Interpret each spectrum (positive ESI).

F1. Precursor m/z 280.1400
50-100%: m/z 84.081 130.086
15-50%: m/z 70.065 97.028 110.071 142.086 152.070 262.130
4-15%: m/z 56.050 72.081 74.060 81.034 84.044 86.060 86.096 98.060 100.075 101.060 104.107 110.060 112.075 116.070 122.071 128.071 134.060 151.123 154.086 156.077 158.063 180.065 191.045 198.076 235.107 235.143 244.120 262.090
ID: Best ion formula, uncertain: C11H22NO7+. A better scan would help confirm this. Observed at 0.3 min.
Structure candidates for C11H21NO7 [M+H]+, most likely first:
- N-(1-Deoxy-1-fructosyl)valine, CC(C)C(NCC1(O)OC(CO)C(O)C1O)C(=O)O, p=7%
- CC(C)C(NCC(=O)C(O)C(O)C(O)CO)C(=O)O, p=5%
- N-(1-deoxy-fructopyranos-1-yl)-valine betaine, CC(C)C(NCC1(O)OCC(O)C(O)C1O)C(=O)O, p=4%
- other, p=84%
Annotated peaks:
- 56.050 C3H6N+
- 70.065 C4H8N+
- 72.081 C4H10N+
- 74.060 C3H8NO+
- 81.034 C5H5O+
- 84.044 C4H6NO+
- 84.081 C5H10N+
- 86.060 C4H8NO+
- 86.096 C5H12N+
- 97.028 C5H5O2+
- 98.060 C5H8NO+
- 100.075 C5H10NO+
- 101.060 C5H9O2+
- 104.107 C5H14NO+
- 110.060 C6H8NO+
- 112.075 C6H10NO+
- 116.070 C5H10NO2+
- 128.071 C6H10NO2+
- 130.086 C6H12NO2+
- 134.060 C8H8NO+
- 142.086 C7H12NO2+
- 152.070 C8H10NO2+
- 154.086 C8H12NO2+
- 180.065 C9H10NO3+
- 198.076 C9H12NO4+ (C2H10O3 lost)

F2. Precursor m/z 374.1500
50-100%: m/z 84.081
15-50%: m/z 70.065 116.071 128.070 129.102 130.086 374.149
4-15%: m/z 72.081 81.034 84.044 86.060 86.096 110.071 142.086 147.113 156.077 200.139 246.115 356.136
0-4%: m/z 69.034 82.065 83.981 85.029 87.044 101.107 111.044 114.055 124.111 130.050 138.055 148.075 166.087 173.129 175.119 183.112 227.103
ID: By mass alone: 156.077 C6H10N3O2+, 147.113 C6H15N2O2+, 130.086 C6H12NO2+, 129.102 C6H13N2O+, 128.070 C6H10NO2+, 116.071 C5H10NO2+, 86.096 C5H12N+, 84.081 C5H10N+, 84.044 C4H6NO+, 72.081 C4H10N+, 70.065 C4H8N+. Commonly read as 84.081 (lysine or pipecolate immonium), 70.065 (proline immonium), though other structures fit. Formula candidates: C22H20N3O3+ 0.27. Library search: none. Observed at 0.3 min.

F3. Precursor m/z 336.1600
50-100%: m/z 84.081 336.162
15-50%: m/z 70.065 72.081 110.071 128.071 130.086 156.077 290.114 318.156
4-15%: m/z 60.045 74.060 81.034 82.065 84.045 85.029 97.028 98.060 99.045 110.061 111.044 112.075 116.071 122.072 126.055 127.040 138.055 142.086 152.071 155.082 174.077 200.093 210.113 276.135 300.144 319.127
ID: By mass alone: 152.071 C8H10NO2+, 142.086 C7H12NO2+, 138.055 C7H8NO2+, 130.086 C6H12NO2+, 128.071 C6H10NO2+, 126.055 C6H8NO2+, 116.071 C5H10NO2+, 111.044 C6H7O2+, 99.045 C5H7O2+, 98.060 C5H8NO+, 97.028 C5H5O2+, 85.029 C4H5O2+, 84.081 C5H10N+, 84.045 C4H6NO+, 82.065 C5H8N+, 81.034 C5H5O+, 74.060 C3H8NO+, 72.081 C4H10N+, 70.065 C4H8N+, 60.045 C2H6NO+. Commonly read as 84.081 (lysine or pipecolate immonium), 70.065 (proline immonium), though other structures fit. No confident formula. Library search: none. Observed at 0.4 min.

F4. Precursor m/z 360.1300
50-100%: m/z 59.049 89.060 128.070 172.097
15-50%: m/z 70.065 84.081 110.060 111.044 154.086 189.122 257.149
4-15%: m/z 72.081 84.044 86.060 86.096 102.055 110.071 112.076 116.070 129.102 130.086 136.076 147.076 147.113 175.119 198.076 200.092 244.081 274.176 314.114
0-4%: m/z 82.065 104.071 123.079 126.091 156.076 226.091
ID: By mass alone: 172.097 C8H14NO3+, 154.086 C8H12NO2+, 136.076 C8H10NO+, 130.086 C6H12NO2+, 128.070 C6H10NO2+, 116.070 C5H10NO2+, 112.076 C6H10NO+, 111.044 C6H7O2+, 110.071 C5H8N3+, 110.060 C6H8NO+, 89.060 C4H9O2+, 86.096 C5H12N+, 86.060 C4H8NO+, 84.081 C5H10N+, 84.044 C4H6NO+, 72.081 C4H10N+, 70.065 C4H8N+, 59.049 C3H7O+. Commonly read as 89.060 (polyethylene glycol unit), 84.081 (lysine or pipecolate immonium), 70.065 (proline immonium), though other structures fit. Formula candidates: C16H18N5O5+ 0.17. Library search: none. Observed at 0.4 min.

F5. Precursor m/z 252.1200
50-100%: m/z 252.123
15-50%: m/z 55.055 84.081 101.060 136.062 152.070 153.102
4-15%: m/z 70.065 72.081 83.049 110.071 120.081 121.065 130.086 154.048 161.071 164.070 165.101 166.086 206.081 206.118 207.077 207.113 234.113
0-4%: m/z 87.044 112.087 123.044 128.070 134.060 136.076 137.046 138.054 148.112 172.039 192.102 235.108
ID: By mass alone: 137.046 C5H5N4O+, 136.062 C5H6N5+, 130.086 C6H12NO2+, 128.070 C6H10NO2+, 112.087 C5H10N3+, 110.071 C5H8N3+, 101.060 C5H9O2+, 87.044 C4H7O2+, 84.081 C5H10N+, 83.049 C5H7O+, 72.081 C4H10N+, 70.065 C4H8N+, 55.055 C4H7+. Commonly read as 136.062 (protonated adenine), 110.071 (histidine immonium), 84.081 (lysine or pipecolate immonium), though other structures fit. No confident formula. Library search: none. Observed at 0.5 min.

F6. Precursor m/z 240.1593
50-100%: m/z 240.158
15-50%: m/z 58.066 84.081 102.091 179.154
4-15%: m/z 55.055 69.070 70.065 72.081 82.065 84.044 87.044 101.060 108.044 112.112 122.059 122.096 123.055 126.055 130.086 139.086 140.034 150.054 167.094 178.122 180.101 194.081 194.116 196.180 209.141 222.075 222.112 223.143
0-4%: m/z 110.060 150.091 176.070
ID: Best ion formula, uncertain: C13H22NO3+. Observed at 0.5 min.
Annotated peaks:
- 55.055 C4H7+
- 58.066 C3H8N+
- 69.070 C5H9+
- 70.065 C4H8N+
- 72.081 C4H10N+
- 82.065 C5H8N+
- 84.044 C4H6NO+
- 84.081 C5H10N+
- 87.044 C4H7O2+
- 101.060 C5H9O2+
- 102.091 C5H12NO+
- 108.044 C6H6NO+
- 110.060 C6H8NO+
- 112.112 C7H14N+
- 122.059 C7H8NO+
- 122.096 C8H12N+
- 126.055 C6H8NO2+
- 130.086 C6H12NO2+
- 140.034 C6H6NO3+
- 150.091 C9H12NO+ (C4H10O2 lost)
- 167.094 C9H13NO2+•
- 178.122 C11H16NO+ (C2H6O2 lost)
- 209.141 C12H19NO2+•
- 240.158 precursor

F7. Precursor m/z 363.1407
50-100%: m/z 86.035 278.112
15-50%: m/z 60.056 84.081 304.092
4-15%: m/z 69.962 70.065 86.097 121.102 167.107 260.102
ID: By mass alone: 167.107 C10H15O2+, 86.097 C5H12N+, 84.081 C5H10N+, 70.065 C4H8N+. Commonly read as 84.081 (lysine or pipecolate immonium), though other structures fit. No confident formula. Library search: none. Observed at 0.7 min.

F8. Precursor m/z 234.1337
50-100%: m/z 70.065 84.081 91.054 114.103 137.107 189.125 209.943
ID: C10H20NO5+; most likely C10H19NO5 as [M+H]+. No structure assigned. A better scan would help confirm this. Observed at 1.2 min.
Structure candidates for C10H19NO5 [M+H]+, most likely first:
- CC(O)C(C)(C)C(O)C(=O)NCCC(=O)O, p=39%
- other, p=61%
Annotated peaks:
- 70.065 C4H8N+
- 84.081 C5H10N+
- 91.054 C7H7+

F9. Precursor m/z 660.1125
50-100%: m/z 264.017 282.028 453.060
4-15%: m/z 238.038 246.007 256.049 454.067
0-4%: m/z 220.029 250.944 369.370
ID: Formula candidates: C20H32NNaO20P+ 0.14. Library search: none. Observed at 1.7 min.

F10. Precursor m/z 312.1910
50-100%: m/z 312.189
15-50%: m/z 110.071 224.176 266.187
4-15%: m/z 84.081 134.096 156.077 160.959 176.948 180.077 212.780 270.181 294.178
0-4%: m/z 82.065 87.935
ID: Neutral losses: C2H2O to 270.181. By mass alone: 134.096 C9H12N+, 110.071 C5H8N3+, 84.081 C5H10N+, 82.065 C5H8N+. Commonly read as 110.071 (histidine immonium), 84.081 (lysine or pipecolate immonium), though other structures fit. No confident formula. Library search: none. Observed at 1.7 min.

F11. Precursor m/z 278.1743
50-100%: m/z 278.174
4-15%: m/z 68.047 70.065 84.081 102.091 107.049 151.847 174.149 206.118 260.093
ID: Best ion formula, uncertain: C16H24NO3+. Observed at 1.8 min.
Structure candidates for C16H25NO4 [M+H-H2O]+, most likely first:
- 2-[bis(2-ethoxyethyl)amino]-1-(4-hydroxyphenyl)ethanone, CCOCCN(CCOCC)CC(=O)c1ccc(O)cc1, p=24%
- other, p=76%
Annotated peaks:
- 70.065 C4H8N+
- 84.081 C5H10N+
- 102.091 C5H12NO+
- 107.049 C7H7O+
- 174.149 C9H20NO2+
- 206.118 C12H16NO2+ (C4H8O lost)
- 278.174 precursor

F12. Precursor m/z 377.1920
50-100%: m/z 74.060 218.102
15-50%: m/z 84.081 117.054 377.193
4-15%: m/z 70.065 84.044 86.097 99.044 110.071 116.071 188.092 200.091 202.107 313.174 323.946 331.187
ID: Best ion formula, uncertain: C16H29N2O8+. A better scan would help confirm this. Observed at 2.1 min.
Annotated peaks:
- 70.065 C4H8N+
- 74.060 C3H8NO+
- 84.044 C4H6NO+
- 84.081 C5H10N+
- 86.097 C5H12N+
- 99.044 C5H7O2+
- 116.071 C5H10NO2+
- 117.054 C5H9O3+
- 188.092 C8H14NO4+
- 200.091 C9H14NO4+
- 202.107 C9H16NO4+
- 218.102 C9H16NO5+
- 313.174 C15H25N2O5+ (CH2O2 + H2O lost)
- 331.187 C15H27N2O6+ (CH2O2 lost)
- 377.193 precursor

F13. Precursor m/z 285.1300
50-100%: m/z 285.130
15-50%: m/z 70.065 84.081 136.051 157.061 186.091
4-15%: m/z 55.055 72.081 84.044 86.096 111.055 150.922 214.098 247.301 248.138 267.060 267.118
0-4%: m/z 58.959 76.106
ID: By mass alone: 111.055 C5H7N2O+, 84.081 C5H10N+, 84.044 C4H6NO+, 72.081 C4H10N+, 70.065 C4H8N+, 55.055 C4H7+. Commonly read as 84.081 (lysine or pipecolate immonium), 70.065 (proline immonium), though other structures fit. No confident formula. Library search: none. Observed at 2.2 min.

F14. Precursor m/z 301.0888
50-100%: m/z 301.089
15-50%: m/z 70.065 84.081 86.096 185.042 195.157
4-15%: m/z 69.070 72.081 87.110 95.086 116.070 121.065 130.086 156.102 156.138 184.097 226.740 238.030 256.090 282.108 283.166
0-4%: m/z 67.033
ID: By mass alone: 130.086 C6H12NO2+, 121.065 C8H9O+, 116.070 C5H10NO2+, 95.086 C7H11+, 86.096 C5H12N+, 84.081 C5H10N+, 72.081 C4H10N+, 70.065 C4H8N+, 69.070 C5H9+. Commonly read as 86.096 (leucine or isoleucine immonium), 84.081 (lysine or pipecolate immonium), 70.065 (proline immonium), though other structures fit. No confident formula. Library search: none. Observed at 2.3 min.

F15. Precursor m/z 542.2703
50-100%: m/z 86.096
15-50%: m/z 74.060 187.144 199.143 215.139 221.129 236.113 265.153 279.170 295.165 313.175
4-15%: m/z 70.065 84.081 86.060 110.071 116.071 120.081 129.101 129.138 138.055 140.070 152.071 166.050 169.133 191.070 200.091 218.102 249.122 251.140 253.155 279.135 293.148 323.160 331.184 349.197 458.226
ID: C25H40N3O10+; most likely C25H39N3O10 as [M+H]+. No structure assigned. Observed at 2.8 min.
Structure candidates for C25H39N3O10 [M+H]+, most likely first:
- CC(C)CC(NC(=O)C(NCC(=O)C(O)C(O)C(O)CO)C(C)O)C(=O)NC(Cc1ccccc1)C(=O)O (in silico), p=16%
- CCC(C)C(NC(=O)C(NCC(=O)C(O)C(O)C(O)CO)C(C)O)C(=O)NC(Cc1ccccc1)C(=O)O (in silico), p=3%
- other, p=81%
Annotated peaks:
- 70.065 C4H8N+
- 74.060 C3H8NO+
- 84.081 C5H10N+
- 86.060 C4H8NO+
- 86.096 C5H12N+
- 110.071 C5H8N3+
- 116.071 C5H10NO2+
- 120.081 C8H10N+
- 129.138 C7H17N2+
- 138.055 C7H8NO2+
- 140.070 C7H10NO2+
- 152.071 C8H10NO2+
- 166.050 C8H8NO3+
- 169.133 C9H17N2O+
- 187.144 C9H19N2O2+
- 191.070 C11H11O3+
- 199.143 C10H19N2O2+
- 200.091 C9H14NO4+
- 215.139 C10H19N2O3+
- 218.102 C9H16NO5+
- 221.129 C12H17N2O2+
- 236.113 C9H18NO6+
- 249.122 C13H17N2O3+
- 253.155 C13H21N2O3+
- 265.153 C14H21N2O3+
- 279.170 C15H23N2O3+
- 295.165 C15H23N2O4+
- 313.175 C15H25N2O5+
- 323.160 C16H23N2O5+
- 349.197 C15H29N2O7+

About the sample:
Sample origin: Mus musculus
Acquired on: Q Exactive
Study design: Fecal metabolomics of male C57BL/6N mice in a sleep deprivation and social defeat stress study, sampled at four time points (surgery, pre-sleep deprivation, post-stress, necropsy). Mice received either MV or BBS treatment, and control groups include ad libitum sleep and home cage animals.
Extract: methanol-water (1:1)
Method: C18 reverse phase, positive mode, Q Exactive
Treatment: MV
Sleep: sleep deprivation
Strain: C57BL/6N
Material: stool
Time: pre sleep deprivation
Latitude and longitude as deposited: 42.06 N, 87.67 W
Title: ONR Primary - Stool
